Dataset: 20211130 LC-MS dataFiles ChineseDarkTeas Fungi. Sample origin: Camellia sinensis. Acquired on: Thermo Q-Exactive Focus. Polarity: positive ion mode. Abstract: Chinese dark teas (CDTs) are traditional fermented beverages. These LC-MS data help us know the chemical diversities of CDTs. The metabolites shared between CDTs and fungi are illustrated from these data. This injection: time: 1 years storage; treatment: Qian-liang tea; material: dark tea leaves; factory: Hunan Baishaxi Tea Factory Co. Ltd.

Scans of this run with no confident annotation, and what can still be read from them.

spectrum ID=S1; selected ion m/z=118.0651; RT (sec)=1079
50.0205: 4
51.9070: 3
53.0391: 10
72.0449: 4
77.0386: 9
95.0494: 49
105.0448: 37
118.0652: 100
Best ion formula, uncertain: C8H8N+.

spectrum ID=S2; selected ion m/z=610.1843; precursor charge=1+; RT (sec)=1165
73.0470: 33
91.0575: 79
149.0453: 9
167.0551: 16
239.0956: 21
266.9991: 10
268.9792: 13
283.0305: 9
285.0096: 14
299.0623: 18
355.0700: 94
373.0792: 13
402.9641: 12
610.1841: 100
Likely siloxane background ion. Estimated probability 0.95.

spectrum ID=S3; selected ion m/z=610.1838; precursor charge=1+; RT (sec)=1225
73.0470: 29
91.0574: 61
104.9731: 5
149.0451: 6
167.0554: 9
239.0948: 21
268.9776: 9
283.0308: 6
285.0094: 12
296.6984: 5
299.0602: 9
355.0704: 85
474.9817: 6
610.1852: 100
Likely siloxane background ion. Estimated probability 0.95.

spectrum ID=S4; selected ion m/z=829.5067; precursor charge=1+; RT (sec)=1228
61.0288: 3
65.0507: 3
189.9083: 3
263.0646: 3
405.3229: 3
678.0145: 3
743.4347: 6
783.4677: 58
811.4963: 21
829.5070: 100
Precursor loses H2O to 811.4963. Low-mass fragments fit 61.0288 C2H5O2+.

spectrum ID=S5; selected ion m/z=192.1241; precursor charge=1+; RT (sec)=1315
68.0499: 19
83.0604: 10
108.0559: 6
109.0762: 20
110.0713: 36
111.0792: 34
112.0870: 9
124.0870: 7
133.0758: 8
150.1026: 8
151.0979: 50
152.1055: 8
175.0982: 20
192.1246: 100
Best ion formula, uncertain: C9H14N5+. This scan alone may not settle the call. Estimated probability 0.74.
Peak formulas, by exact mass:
  m/z 68.0499 C4H6N+
  m/z 83.0604 C4H7N2+
  m/z 108.0559 C5H6N3+ loss of C4H8N2
  m/z 109.0762 C6H9N2+ loss of C3H5N3
  m/z 110.0713 C5H8N3+ loss of C4H6N2
  m/z 112.0870 C5H10N3+ loss of C4H4N2
  m/z 124.0870 C6H10N3+ loss of C3H4N2
  m/z 133.0758 C8H9N2+ loss of CH5N3
  m/z 150.1026 C8H12N3+ loss of CH2N2
  m/z 151.0979 C7H11N4+ loss of C2H3N
  m/z 152.1055 C7H12N4+•
  m/z 175.0982 C9H11N4+ loss of NH3
  m/z 192.1246 precursor
